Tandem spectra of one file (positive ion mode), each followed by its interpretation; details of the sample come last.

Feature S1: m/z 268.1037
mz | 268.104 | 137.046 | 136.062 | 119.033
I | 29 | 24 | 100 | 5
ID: Likely Adenosine, Nc1ncnc2c1ncn2C1OC(CO)C(O)C1O (C10H13N5O4, [M+H]+). Class: Purine nucleosides. Observed at 0.5 min.
Chance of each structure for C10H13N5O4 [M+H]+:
  0.84 Adenosine, Nc1ncnc2c1ncn2C1OC(CO)C(O)C1O
  0.16 none of these
Assigned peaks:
  119.033 C4H7O4+
  136.062 C5H6N5+ protonated adenine
  137.046 C5H5N4O+
  268.104 C10H14N5O4+ precursor

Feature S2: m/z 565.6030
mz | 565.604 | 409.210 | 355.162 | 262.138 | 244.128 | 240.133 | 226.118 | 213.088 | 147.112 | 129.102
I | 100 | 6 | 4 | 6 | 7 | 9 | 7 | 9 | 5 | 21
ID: Small ions: 147.112 C6H15N2O2+. Formula: undetermined. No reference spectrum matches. Observed at 4.2 min.

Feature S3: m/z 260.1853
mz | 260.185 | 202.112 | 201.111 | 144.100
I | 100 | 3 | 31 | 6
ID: Tentative composition C13H26NO4+. Observed at 4.2 min.
Assigned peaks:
  201.111 C10H17O4+ loss of C3H9N
  260.185 C13H26NO4+ precursor

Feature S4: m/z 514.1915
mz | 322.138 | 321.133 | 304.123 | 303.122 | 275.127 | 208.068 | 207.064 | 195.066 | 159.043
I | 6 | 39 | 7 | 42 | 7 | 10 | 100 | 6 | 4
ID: Likely mycophenolic acid acyl glucuronide, COc1c(C)c2c(c(O)c1CC=C(C)CCC(=O)OC1OC(C(=O)O)C(O)C(O)C1O)C(=O)OC2 or a close isomer (C23H28O12, [M+NH4]+). Class: Organooxygen compounds. Observed at 4.9 min.
Chance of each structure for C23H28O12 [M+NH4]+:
  0.70 mycophenolic acid acyl glucuronide, COc1c(C)c2c(c(O)c1CC=C(C)CCC(=O)OC1OC(C(=O)O)C(O)C(O)C1O)C(=O)OC2
  0.14 mycophenolic acid glucuronide, COc1c(C)c2c(c(OC3OC(C(=O)O)C(O)C(O)C3O)c1CC=C(C)CCC(=O)O)C(=O)OC2
  0.16 none of these
Assigned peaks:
  159.043 C10H7O2+
  195.066 C10H11O4+
  207.064 C11H11O4+
  275.127 C16H19O4+
  303.122 C17H19O5+
  321.133 C17H21O6+

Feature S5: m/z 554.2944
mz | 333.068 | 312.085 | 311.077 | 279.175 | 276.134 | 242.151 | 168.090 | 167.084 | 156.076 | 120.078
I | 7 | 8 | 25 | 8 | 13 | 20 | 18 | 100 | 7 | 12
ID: Tentative composition C29H40N5O6+. This spectrum alone may not be enough to confirm it. Much of the strong signal is not assigned to this ion. Observed at 5.1 min.

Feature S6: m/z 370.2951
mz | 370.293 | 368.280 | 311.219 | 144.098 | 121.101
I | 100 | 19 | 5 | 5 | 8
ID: The ion is C21H40NO4+. Observed at 7.3 min.

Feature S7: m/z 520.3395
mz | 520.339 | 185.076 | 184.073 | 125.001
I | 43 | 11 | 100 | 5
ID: Likely formula C26H50NO7P ([M+H]+, ion C26H51NO7P+). Class: Glycerophospholipids. Observed at 7.6 min.
Assigned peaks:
  125.001 C2H6O4P+
  520.339 C26H51NO7P+ precursor

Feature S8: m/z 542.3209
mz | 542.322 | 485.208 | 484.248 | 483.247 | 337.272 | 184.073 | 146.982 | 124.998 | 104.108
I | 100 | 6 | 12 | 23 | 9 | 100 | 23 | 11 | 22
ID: Tentative composition C26H50NNaO7P+. Observed at 7.7 min.
Assigned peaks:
  483.247 C23H41NaO7P+ loss of C3H9N
  542.322 C26H50NNaO7P+ precursor

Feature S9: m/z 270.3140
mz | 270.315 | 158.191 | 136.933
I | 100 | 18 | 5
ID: The ion is C18H40N+. Class: Organonitrogen compounds. Observed at 7.7 min.
Assigned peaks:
  158.191 C10H24N+
  270.315 C18H40N+ precursor

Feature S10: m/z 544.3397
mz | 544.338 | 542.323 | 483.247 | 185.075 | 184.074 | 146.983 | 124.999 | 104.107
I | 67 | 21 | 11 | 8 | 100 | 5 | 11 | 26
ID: Tentatively the lipid LPC 20:4 (C28H50NO7P, [M+H]+). Observed at 7.7 min.
Assigned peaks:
  104.107 C5H14NO+
  124.999 C2H6O4P+
  544.338 C28H51NO7P+ precursor

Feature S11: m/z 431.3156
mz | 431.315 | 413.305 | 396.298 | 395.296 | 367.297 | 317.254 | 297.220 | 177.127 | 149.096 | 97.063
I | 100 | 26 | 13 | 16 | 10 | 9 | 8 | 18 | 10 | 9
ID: Likely CC(CCCC(C)C1CCC2C3C(O)CC4=CC(=O)CCC4(C)C3CCC12C)C(=O)O (C27H42O4, [M+H]+). Observed at 8.0 min.
Chance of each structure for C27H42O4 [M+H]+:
  0.77 CC(CCCC(C)C1CCC2C3C(O)CC4=CC(=O)CCC4(C)C3CCC12C)C(=O)O
  0.23 none of these
Assigned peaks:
  149.096 C10H13O+
  177.127 C12H17O+
  297.220 C21H29O+
  367.297 C26H39O+ loss of CH2O2 + H2O
  395.296 C27H39O2+ loss of 2 H2O
  413.305 C27H41O3+ loss of H2O
  431.315 C27H43O4+ precursor

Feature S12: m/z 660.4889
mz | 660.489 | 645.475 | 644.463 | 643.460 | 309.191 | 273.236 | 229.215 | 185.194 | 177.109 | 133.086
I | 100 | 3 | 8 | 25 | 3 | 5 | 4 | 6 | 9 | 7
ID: [M+NH4]+ of C32H66O12; a weak lead is CCCCCCCCCCOCCOCCOCCOCCOCCOCCOCCOCCOCCOCCOCCO or something close to it. Class: Organooxygen compounds. Observed at 8.0 min.
Chance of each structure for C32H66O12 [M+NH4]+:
  0.53 CCCCCCCCCCOCCOCCOCCOCCOCCOCCOCCOCCOCCOCCOCCO
  0.04 CC(C)CCCCCCCOCCOCCOCCOCCOCCOCCOCCOCCOCCOCCOCCO
  0.43 none of these
Assigned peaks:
  133.086 C6H13O3+
  229.215 C14H29O2+
  309.191 C14H29O7+
  643.460 C32H67O12+ loss of NH3
  660.489 C32H70NO12+ precursor

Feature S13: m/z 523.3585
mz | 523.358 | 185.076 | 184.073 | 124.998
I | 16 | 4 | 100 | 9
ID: The ion is C26H53NO7P+. Class: Glycerophospholipids. What was isolated is the M+1 isotope of that ion. Observed at 8.0 min.

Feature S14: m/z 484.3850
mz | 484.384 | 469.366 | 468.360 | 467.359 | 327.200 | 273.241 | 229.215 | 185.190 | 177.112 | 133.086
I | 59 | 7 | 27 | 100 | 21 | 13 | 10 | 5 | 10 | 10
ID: [M+NH4]+ of C24H50O8; a weak lead is CCCCCCCCCCOCCOCCOCCOCCOCCOCCOCCO or something close to it. Class: Organooxygen compounds. Observed at 8.1 min.
Chance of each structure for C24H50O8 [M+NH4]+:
  0.57 CCCCCCCCCCOCCOCCOCCOCCOCCOCCOCCO
  0.06 CC(C)CCCCCCCOCCOCCOCCOCCOCCOCCOCCO
  0.37 none of these
Assigned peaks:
  133.086 C6H13O3+
  177.112 C8H17O4+
  185.190 C12H25O+
  229.215 C14H29O2+
  327.200 C14H31O8+
  467.359 C24H51O8+ loss of NH3
  484.384 C24H54NO8+ precursor

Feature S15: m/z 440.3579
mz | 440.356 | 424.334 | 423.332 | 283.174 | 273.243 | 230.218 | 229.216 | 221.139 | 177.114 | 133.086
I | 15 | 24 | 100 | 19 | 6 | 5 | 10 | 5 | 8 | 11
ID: [M+NH4]+ of C22H46O7; a weak lead is CCCCCCCCCCOCCOCCOCCOCCOCCOCCO or something close to it. Observed at 8.1 min.
Chance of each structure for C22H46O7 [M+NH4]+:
  0.60 CCCCCCCCCCOCCOCCOCCOCCOCCOCCO
  0.05 CC(C)CCCCCCCOCCOCCOCCOCCOCCOCCO
  0.03 CCCCCC(CCC)COCCOCCOCCOCCOCCOCCO
  0.32 none of these
Assigned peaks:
  133.086 C6H13O3+
  221.139 C10H21O5+
  229.216 C14H29O2+
  283.174 C12H27O7+
  423.332 C22H47O7+ loss of NH3
  440.356 C22H50NO7+ precursor

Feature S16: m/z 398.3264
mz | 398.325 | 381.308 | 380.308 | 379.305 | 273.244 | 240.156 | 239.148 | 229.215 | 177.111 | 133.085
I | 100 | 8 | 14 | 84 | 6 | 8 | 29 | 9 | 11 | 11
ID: The ion is C23H44NO4+. A better scan would help confirm this. Observed at 8.1 min.

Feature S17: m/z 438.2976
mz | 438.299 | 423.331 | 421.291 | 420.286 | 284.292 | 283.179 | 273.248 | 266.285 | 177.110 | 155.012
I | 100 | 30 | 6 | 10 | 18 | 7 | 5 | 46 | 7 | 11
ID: Tentatively the lipid LPE O-16:1 (C21H44NO6P, [M+H]+). Observed at 8.1 min.

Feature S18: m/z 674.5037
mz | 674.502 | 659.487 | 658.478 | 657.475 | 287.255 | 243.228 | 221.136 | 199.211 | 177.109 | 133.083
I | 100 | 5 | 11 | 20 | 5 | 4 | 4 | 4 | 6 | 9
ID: Tentative composition C33H72NO12+. A better scan would help confirm this. Observed at 8.4 min.

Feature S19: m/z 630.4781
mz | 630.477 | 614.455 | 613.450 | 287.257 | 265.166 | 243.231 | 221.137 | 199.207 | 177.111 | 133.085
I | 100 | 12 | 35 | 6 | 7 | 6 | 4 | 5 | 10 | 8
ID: Likely formula C31H64O11 ([M+NH4]+, ion C31H68NO11+). A better scan would help confirm this. Observed at 8.5 min.
Chance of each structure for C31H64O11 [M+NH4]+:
  0.33 CCCCCCCCCCCOCCOCCOCCOCCOCCOCCOCCOCCOCCOCCO
  0.67 none of these
Assigned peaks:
  133.085 C6H13O3+
  199.207 C13H27O+
  221.137 C10H21O5+
  243.231 C15H31O2+
  265.166 C12H25O6+
  287.257 C17H35O3+
  613.450 C31H65O11+ loss of NH3
  630.477 C31H68NO11+ precursor

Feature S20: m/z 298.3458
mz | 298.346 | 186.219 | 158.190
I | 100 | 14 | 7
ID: Tentative composition C20H44N+. A better scan would help confirm this. Observed at 8.5 min.

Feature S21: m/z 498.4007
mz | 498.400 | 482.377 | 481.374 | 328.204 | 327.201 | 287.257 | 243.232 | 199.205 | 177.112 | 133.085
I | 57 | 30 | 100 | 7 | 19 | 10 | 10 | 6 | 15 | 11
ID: Likely formula C25H52O8 ([M+NH4]+, ion C25H56NO8+). Observed at 8.5 min.
Chance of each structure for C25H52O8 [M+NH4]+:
  0.50 CCCCCCCCCCCOCCOCCOCCOCCOCCOCCOCCO
  0.50 none of these
Assigned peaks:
  133.085 C6H13O3+
  177.112 C8H17O4+
  199.205 C13H27O+
  243.232 C15H31O2+
  327.201 C14H31O8+
  481.374 C25H53O8+ loss of NH3
  498.400 C25H56NO8+ precursor

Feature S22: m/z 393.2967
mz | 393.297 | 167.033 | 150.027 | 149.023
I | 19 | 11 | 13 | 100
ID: Likely formula C22H42O4 ([M+Na]+, ion C22H42NaO4+). Observed at 11.7 min.

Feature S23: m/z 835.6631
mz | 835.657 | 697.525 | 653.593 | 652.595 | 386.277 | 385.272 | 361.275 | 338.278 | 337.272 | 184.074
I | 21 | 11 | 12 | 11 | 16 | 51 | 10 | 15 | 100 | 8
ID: Likely the lipid SM 42:2;O2 (C47H93N2O6P, [M+Na]+). This ion alone may not settle the call. Observed at 11.7 min.

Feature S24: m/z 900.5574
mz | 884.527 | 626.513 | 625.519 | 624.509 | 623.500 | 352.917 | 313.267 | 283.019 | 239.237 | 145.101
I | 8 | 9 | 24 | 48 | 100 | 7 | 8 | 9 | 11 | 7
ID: Tentative composition C47H83NO13P+. Observed at 11.9 min.
Assigned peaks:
  145.101 C11H13+
  239.237 C16H31O+
  884.527 C46H79NO13P+ loss of CH4

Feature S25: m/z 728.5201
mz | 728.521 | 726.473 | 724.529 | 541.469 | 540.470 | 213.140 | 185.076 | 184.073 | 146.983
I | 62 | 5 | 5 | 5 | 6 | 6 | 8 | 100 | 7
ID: Likely formula C40H74NO8P ([M+H]+, ion C40H75NO8P+). Class: Glycerophospholipids. Observed at 12.1 min.

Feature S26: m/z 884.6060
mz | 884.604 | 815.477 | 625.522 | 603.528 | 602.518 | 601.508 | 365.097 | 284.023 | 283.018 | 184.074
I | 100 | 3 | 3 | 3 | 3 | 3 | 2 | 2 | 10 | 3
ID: Tentatively the lipid Hex2Cer 34:1;O2 (C46H87NO13, [M+Na]+). This ion alone may not settle the call. Observed at 12.1 min.
Assigned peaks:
  283.018 C7H9NO11+•
  601.508 C35H69O7+
  602.518 C38H68NO4+
  603.528 C37H72NaO4+
  625.522 C39H70NaO4+
  884.604 C46H87NNaO13+ precursor

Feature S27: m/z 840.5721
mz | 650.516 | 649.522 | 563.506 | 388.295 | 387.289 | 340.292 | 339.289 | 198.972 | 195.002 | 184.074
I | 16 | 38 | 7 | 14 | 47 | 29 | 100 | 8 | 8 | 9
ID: Likely formula C46H79O10P ([M+NH4]+, ion C46H83NO10P+). Class: Glycerophospholipids. Observed at 12.3 min.
Assigned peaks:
  339.289 C21H39O3+
  387.289 C25H39O3+

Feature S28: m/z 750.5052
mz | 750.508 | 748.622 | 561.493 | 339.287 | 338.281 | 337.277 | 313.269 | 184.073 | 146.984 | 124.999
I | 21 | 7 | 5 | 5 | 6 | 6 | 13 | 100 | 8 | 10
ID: Likely formula C42H72NO8P ([M+H]+, ion C42H73NO8P+). Class: Glycerophospholipids. Observed at 12.3 min.
Chance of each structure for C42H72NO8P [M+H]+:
  0.11 CCC=CCC=CCC=CCC=CCCCCC(=O)OCC(COP(=O)(O)OCCNC)OC(=O)CCCCCCCC=CCC=CCCCCC
  0.89 none of these
Assigned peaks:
  124.999 C2H6O4P+
  338.281 C17H41NO3P+
  339.287 C21H39O3+
  750.508 C42H73NO8P+ precursor

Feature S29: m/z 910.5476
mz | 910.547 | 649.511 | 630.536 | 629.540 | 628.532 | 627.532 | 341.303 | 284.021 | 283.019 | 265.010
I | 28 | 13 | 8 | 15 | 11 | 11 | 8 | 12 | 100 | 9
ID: Tentatively the lipid PI 38:4 (C47H83O13P, [M+Na]+). What was isolated is the M+1 isotope of that ion. Observed at 12.4 min.

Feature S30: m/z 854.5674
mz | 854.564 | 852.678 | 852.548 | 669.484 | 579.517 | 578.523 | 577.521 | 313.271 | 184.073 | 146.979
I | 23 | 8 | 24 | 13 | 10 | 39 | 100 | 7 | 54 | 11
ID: Tentative composition C50H81NO8P+. Class: Glycerophospholipids. A better scan would help confirm this. Observed at 12.5 min.
Assigned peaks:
  577.521 C37H69O4+
  579.517 C40H67O2+
  854.564 C50H81NO8P+ precursor

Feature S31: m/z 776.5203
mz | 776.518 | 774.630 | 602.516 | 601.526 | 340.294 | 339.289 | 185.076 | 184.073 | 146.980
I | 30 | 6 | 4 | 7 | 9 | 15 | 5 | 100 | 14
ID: Likely formula C44H74NO8P ([M+H]+, ion C44H75NO8P+). Class: Glycerophospholipids. Observed at 12.6 min.
Assigned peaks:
  339.289 C21H39O3+
  602.516 C38H68NO4+
  776.518 C44H75NO8P+ precursor

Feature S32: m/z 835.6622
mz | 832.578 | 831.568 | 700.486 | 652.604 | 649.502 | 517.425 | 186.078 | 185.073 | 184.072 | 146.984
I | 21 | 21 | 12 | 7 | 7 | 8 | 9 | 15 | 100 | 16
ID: Tentative composition C47H93N2NaO6P+. Class: Sphingolipids. This ion alone may not settle the call. Observed at 12.7 min.
Assigned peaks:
  649.502 C36H71N2NaO4P+

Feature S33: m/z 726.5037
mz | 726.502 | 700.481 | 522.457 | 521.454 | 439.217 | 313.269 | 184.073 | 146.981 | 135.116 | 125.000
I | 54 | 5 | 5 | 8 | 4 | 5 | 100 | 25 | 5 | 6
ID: Tentative composition C38H74NNaO8P+. Class: Glycerophospholipids. A better scan would help confirm this. Observed at 12.9 min.
Assigned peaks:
  135.116 C10H15+
  726.502 C38H74NNaO8P+ precursor

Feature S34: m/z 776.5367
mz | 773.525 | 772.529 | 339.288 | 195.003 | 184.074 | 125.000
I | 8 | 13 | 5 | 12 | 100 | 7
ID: Tentative composition C41H79NO10P+. Observed at 13.1 min.
Assigned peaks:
  125.000 C2H6O4P+
  339.288 C21H39O3+

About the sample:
Sample origin: Homo sapiens
Mass spectrometer: maXis
Preparation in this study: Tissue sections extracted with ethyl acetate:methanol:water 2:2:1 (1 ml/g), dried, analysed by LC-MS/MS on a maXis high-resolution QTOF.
Extract: ethyl acetate:methanol:water 2:2:1
Material: lung tissue
Clinical group: cystic fibrosis
Dataset: Cystic Fibrosis Human lung tissue
